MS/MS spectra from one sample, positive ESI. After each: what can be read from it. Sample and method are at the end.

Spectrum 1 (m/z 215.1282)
80.9481 (38), 90.9766 (10), 95.0857 (10, C7H11+ loss of C4H8O4), 97.0649 (40, C6H9O+ loss of C5H10O3), 99.0441 (15, C5H7O2+ loss of C6H12O2), 121.1014 (17, C9H13+ loss of C2H6O4), 123.0807 (100, C8H11O+ loss of C3H8O3), 124.0842 (13), 163.1117 (11), 181.1226 (17)
-> Likely formula C11H18O4 ([M+H]+, ion C11H19O4+). Estimated probability 0.79. RT 3.4 min.
Candidates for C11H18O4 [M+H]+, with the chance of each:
  COC1OC2(C)CC3CCCCC31OO2, p=13%
  something else, p=87%

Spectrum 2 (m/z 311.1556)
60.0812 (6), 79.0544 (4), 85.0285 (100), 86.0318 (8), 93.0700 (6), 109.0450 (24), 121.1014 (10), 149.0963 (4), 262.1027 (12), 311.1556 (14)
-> Composition C19H20FN2O+; not identified further. Much of the strong signal is not assigned to this ion. RT 3.4 min.

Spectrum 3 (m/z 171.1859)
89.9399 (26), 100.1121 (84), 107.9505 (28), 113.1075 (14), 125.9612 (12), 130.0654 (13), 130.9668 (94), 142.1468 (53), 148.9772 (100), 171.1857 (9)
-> Composition C10H23N2+; not identified further. This scan alone may not settle the call. Much of the strong signal is not assigned to this ion. RT 3.5 min.

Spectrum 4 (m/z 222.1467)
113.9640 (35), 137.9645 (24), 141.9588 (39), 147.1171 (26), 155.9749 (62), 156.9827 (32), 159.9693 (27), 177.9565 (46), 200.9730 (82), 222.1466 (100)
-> Likely inorganic or metal-containing ion. This scan alone may not settle the call. Estimated probability 0.78. RT 3.5 min.

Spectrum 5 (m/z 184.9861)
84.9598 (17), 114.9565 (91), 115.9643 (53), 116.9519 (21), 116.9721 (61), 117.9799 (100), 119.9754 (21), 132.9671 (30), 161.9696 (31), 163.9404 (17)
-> Likely inorganic or metal-containing ion. Estimated probability 0.80. RT 3.5 min.

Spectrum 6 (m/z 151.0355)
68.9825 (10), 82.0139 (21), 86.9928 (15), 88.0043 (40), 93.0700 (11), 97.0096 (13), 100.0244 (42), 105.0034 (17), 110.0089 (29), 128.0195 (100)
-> Probably not a sample metabolite as such: magnesium adduct ion, MgC5H7N2O2+. This scan alone may not settle the call. Estimated probability 0.77. RT 3.5 min.

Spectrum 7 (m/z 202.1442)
60.0449 (15, C2H6NO+ loss of C8H14O2), 114.1280 (100, C7H16N+ loss of C3H4O3), 128.1437 (9, C8H18N+ loss of C2H2O3), 128.9510 (41), 133.9746 (14), 146.9616 (13), 156.1384 (13, C9H18NO+ loss of CH2O2), 158.9612 (12), 160.1332 (20, C8H18NO2+ loss of C2H2O), 169.0860 (10)
-> Tentatively N-Acetylaminooctanoic acid, CCCCCCC(NC(C)=O)C(=O)O (C10H19NO3, [M+H]+). Class: Carboxylic acids and derivatives. Estimated probability 0.69. RT 3.5 min.
Candidates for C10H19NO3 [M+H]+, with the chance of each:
  N-Acetylaminooctanoic acid, CCCCCCC(NC(C)=O)C(=O)O, p=69%
  something else, p=31%

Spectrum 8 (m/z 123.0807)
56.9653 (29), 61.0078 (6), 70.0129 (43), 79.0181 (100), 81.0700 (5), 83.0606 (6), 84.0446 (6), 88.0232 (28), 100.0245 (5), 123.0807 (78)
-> Likely formula C8H10O ([M+H]+, ion C8H11O+). RT 3.5 min.

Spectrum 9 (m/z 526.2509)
84.0809 (53), 85.0286 (14, C4H5O2+), 102.0915 (97), 103.0949 (8), 123.0446 (11, C7H7O2+), 141.0187 (37, C6H5O4+), 149.0598 (4, C9H9O2+), 159.0292 (14, C6H7O5+), 350.2327 (100, C20H32NO4+ loss of C2H8O9), 351.2361 (20)
-> Composition C22H40NO13+; not identified further. This scan alone may not settle the call. Estimated probability 0.91. RT 3.5 min.

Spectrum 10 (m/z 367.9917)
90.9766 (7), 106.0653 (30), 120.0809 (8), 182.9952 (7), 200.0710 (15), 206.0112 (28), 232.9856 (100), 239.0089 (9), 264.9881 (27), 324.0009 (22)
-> Fragments with one fitting formula: 120.0809 C8H10N+, 106.0653 C7H8N+. No confident formula. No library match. RT 3.5 min.

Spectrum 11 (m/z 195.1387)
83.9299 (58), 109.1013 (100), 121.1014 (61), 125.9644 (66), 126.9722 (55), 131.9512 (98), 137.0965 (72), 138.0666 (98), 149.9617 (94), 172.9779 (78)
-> Likely formula C12H18O2 ([M+H]+, ion C12H19O2+). Much of the strong signal is not assigned to this ion. RT 3.5 min.

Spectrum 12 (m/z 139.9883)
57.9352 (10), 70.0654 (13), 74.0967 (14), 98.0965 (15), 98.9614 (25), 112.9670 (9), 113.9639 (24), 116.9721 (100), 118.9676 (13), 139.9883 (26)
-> Likely inorganic or metal-containing ion. Estimated probability 0.80. RT 3.5 min.

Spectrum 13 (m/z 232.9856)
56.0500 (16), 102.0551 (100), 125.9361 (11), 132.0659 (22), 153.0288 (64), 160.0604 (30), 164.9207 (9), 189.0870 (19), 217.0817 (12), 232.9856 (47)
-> Precursor loses SO3 to 153.0288. No confident formula. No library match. RT 3.5 min.

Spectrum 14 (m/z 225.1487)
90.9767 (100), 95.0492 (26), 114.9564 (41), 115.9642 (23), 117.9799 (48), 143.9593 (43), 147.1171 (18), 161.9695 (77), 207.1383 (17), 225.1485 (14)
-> Composition C13H21O3+; not identified further. This scan alone may not settle the call. Much of the strong signal is not assigned to this ion. RT 3.5 min.

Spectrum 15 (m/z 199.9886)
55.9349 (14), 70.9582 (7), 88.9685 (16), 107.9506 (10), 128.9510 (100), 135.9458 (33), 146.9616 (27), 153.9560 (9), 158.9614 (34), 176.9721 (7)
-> Likely inorganic or metal-containing ion. Estimated probability 0.80. RT 3.5 min.

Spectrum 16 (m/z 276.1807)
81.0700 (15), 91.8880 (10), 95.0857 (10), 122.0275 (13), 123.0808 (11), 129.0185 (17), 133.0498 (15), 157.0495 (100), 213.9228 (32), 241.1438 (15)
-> Best ion formula, uncertain: C13H26NO5+. This scan alone may not settle the call. Much of the strong signal is not assigned to this ion. RT 3.6 min.

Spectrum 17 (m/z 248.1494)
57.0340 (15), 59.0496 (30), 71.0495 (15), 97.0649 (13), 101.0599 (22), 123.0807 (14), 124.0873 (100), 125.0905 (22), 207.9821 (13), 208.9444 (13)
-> Best ion formula, uncertain: C11H22NO5+. This scan alone may not settle the call. RT 3.6 min.

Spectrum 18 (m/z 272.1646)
88.0758 (16, C4H10NO+ loss of C13H12O), 95.0856 (24, C7H11+ loss of C10H11NO2), 123.0806 (12, C8H11O+ loss of C9H11NO), 143.0706 (13), 153.0291 (12), 167.0857 (100, C13H11+ loss of C4H11NO2), 168.0891 (18), 175.0966 (11), 175.1483 (34, C13H19+ loss of C4H3NO2), 232.9857 (59)
-> Likely formula C17H21NO2 ([M+H]+, ion C17H22NO2+). Class: Benzene and substituted derivatives. Estimated probability 0.81. RT 3.6 min.
Candidates, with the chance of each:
  Diphenhydramine-N-oxide, C[N+](C)([O-])CCOC(c1ccccc1)c1ccccc1 as [M+H]+, p=21%
  (4-phenylphenyl)methyl butanoate, CCCC(=O)OCc1ccc(-c2ccccc2)cc1 as [M+NH4]+, p=17%
  something else, p=62%

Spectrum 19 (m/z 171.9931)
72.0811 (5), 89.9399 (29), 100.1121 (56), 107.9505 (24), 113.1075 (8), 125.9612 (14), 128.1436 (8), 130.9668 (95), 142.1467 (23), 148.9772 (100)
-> Likely inorganic or metal-containing ion. Estimated probability 0.80. RT 3.6 min.

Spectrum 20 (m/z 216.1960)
81.0700 (25, C6H9+ loss of C6H17NO2), 83.0857 (41, C6H11+ loss of C6H15NO2), 95.0856 (30, C7H11+ loss of C5H15NO2), 97.1012 (33, C7H13+ loss of C5H13NO2), 107.0856 (30, C8H11+ loss of C4H15NO2), 121.1014 (29, C9H13+ loss of C3H13NO2), 128.9509 (35), 163.1481 (75, C12H19+ loss of 2 H2O + NH3), 176.9721 (100), 181.1588 (33, C12H21O+ loss of H2O + NH3)
-> Composition C12H26NO2+; not identified further. Estimated probability 0.99. RT 3.6 min.

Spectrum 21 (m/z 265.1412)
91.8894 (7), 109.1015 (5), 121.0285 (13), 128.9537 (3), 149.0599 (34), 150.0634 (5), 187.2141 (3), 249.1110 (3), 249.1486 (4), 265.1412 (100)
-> Composition C13H22NaO4+; not identified further. This ion alone may not settle the call. RT 3.6 min.

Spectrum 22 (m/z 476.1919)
69.0702 (15, C5H9+), 86.0966 (33, C5H12N+), 112.0759 (90, C6H10NO+), 169.0649 (37, C12H9O+), 187.0759 (21, C12H11O2+), 197.0601 (19, C13H9O2+), 215.0706 (95, C13H11O3+), 300.1594 (100, C18H22NO3+ loss of C6H8O6), 301.1628 (21), 302.1757 (23, C18H24NO3+ loss of C6H6O6)
-> Likely formula C24H29NO9 ([M+H]+, ion C24H30NO9+). Estimated probability 0.84. RT 3.6 min.

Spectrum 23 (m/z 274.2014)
95.0856 (19, C7H11+ loss of C7H17NO4), 119.0859 (17, C9H11+ loss of C5H17NO4), 144.0447 (16), 153.0290 (20), 171.9930 (16), 175.1485 (48, C13H19+ loss of CH9NO4), 221.1536 (22, C14H21O2+ loss of 2 H2O + NH3), 232.9856 (100), 239.1644 (25, C14H23O3+ loss of H2O + NH3), 257.1746 (49, C14H25O4+ loss of NH3)
-> Likely formula C14H24O4 ([M+NH4]+, ion C14H28NO4+). Estimated probability 0.94. RT 3.6 min.

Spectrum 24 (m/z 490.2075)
69.0702 (10, C5H9+), 86.0966 (11, C5H12N+), 112.0759 (59, C6H10NO+), 169.0649 (27, C12H9O+), 197.0602 (15, C13H9O2+), 201.0915 (13, C13H13O2+), 229.0860 (100, C14H13O3+), 230.0894 (14), 314.1751 (56, C19H24NO3+ loss of C6H8O6), 315.1784 (12)
-> Likely formula C25H31NO9 ([M+H]+, ion C25H32NO9+). Class: Organooxygen compounds. Estimated probability 0.89. RT 3.7 min.
Candidates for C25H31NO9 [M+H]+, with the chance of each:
  COc1cc(C=CC=CC=CC(=O)N2CCCCC2)ccc1OC1OC(C(=O)O)C(O)C(O)C1O (in silico), p=15%
  something else, p=85%

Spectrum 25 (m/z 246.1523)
67.0546 (19, C5H7+ loss of C7H17NO2S), 69.0702 (19, C5H9+ loss of C7H15NO2S), 76.0218 (14, C2H6NS+ loss of C10H18O2), 81.0701 (37, C6H9+ loss of C6H15NO2S), 87.0264 (30, C4H7S+ loss of C8H17NO2), 124.0873 (16), 142.1594 (64, C9H20N+ loss of C3H4O2S), 200.1473 (29, C11H22NS+ loss of CH2O2), 229.1258 (79, C12H21O2S+ loss of NH3), 246.1524 (100, C12H24NO2S+ (precursor))
-> Likely 2-octyl-1,3-thiazolidine-4-carboxylic acid, CCCCCCCCC1NC(C(=O)O)CS1 (C12H23NO2S, [M+H]+). Class: Carboxylic acids and derivatives. Estimated probability 0.70. RT 3.8 min.
Candidates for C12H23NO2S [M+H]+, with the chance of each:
  2-octyl-1,3-thiazolidine-4-carboxylic acid, CCCCCCCCC1NC(C(=O)O)CS1, p=70%
  something else, p=30%

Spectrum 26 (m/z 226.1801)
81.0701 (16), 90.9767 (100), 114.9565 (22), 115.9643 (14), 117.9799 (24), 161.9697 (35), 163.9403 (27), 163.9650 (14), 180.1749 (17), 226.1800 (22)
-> Best ion formula, uncertain: C13H24NO2+. This scan alone may not settle the call. Much of the strong signal is not assigned to this ion. RT 3.8 min.

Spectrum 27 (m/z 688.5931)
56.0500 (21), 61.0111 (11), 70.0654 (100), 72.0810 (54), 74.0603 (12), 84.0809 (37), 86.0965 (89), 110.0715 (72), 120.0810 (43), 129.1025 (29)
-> Fragments with one fitting formula: 129.1025 C6H13N2O+, 120.0810 C8H10N+, 110.0715 C5H8N3+, 86.0965 C5H12N+, 84.0809 C5H10N+, 74.0603 C3H8NO+, 72.0810 C4H10N+, 70.0654 C4H8N+, 56.0500 C3H6N+. Often a marker: 120.0810 (phenylalanine immonium), 110.0715 (histidine immonium), 86.0965 (leucine or isoleucine immonium); isomers are possible. No confident formula. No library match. RT 3.8 min.

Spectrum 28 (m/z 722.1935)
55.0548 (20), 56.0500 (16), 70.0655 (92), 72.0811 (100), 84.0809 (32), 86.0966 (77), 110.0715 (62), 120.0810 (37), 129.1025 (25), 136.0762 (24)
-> Fragments with one fitting formula: 136.0762 C8H10NO+, 129.1025 C6H13N2O+, 120.0810 C8H10N+, 110.0715 C5H8N3+, 86.0966 C5H12N+, 84.0809 C5H10N+, 72.0811 C4H10N+, 70.0655 C4H8N+, 56.0500 C3H6N+, 55.0548 C4H7+. Often a marker: 136.0762 (tyrosine immonium), 120.0810 (phenylalanine immonium), 110.0715 (histidine immonium); isomers are possible. No confident formula. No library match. RT 3.9 min.

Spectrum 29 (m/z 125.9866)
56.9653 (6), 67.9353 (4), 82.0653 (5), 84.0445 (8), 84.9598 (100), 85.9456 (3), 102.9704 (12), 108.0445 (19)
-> Probably not a sample metabolite as such: calcium adduct ion, CaC3H4NO2+. Estimated probability 0.65. RT 3.9 min.

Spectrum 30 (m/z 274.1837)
81.0701 (38, C6H9+ loss of C8H19NO2S), 95.0856 (38, C7H11+ loss of C7H17NO2S), 119.0859 (14, C9H11+ loss of C5H17NO2S), 135.1172 (19, C10H15+ loss of C4H13NO2S), 137.1329 (67, C10H17+ loss of C4H11NO2S), 161.1325 (37, C12H17+ loss of C2H11NO2S), 179.1433 (32, C12H19O+ loss of C2H9NOS), 211.1696 (53, C13H23O2+ loss of CH5NS), 239.1642 (100), 240.1675 (17)
-> Composition C14H28NO2S+; not identified further. Estimated probability 0.96. RT 3.9 min.

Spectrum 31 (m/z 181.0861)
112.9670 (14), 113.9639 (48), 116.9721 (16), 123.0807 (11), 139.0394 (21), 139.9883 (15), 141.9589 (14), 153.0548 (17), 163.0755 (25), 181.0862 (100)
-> Likely formula C10H12O3 ([M+H]+, ion C10H13O3+). RT 3.9 min.

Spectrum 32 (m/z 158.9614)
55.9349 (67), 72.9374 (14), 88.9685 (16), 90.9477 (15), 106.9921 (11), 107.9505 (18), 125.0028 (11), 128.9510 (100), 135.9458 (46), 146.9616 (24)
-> Likely inorganic or metal-containing ion. Estimated probability 0.80. RT 3.9 min.

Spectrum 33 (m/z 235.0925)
56.0500 (23, C3H6N+ loss of C5H9NO6), 102.0551 (100, C4H8NO2+ loss of C4H7NO4), 103.0584 (6), 132.0659 (31, C5H10NO3+ loss of C3H5NO3), 160.0605 (35, C6H10NO4+ loss of C2H5NO2), 172.9776 (5), 189.0873 (20, C7H13N2O4+ loss of CH2O2), 213.9230 (11), 217.0820 (17, C8H13N2O5+ loss of H2O), 235.0924 (30, C8H15N2O6+ (precursor))
-> Tentatively Ethylenediaminetriacetic acid, O=C(O)CNCCN(CC(=O)O)CC(=O)O (C8H14N2O6, [M+H]+). Class: Carboxylic acids and derivatives. Estimated probability 0.70. RT 3.9 min.
Candidates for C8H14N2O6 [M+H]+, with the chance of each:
  Ethylenediaminetriacetic acid, O=C(O)CNCCN(CC(=O)O)CC(=O)O, p=70%
  something else, p=30%

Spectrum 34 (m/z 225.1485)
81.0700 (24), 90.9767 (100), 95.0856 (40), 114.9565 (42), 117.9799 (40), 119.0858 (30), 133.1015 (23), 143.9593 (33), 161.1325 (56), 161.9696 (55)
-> Composition C13H21O3+; not identified further. Much of the strong signal is not assigned to this ion. RT 4.0 min.

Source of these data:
Organism or sample type: Homo sapiens
MS platform: Q Exactive
Study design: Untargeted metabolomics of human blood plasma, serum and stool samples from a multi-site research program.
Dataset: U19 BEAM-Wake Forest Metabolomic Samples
Keywords: Serum, Plasma, Fecal
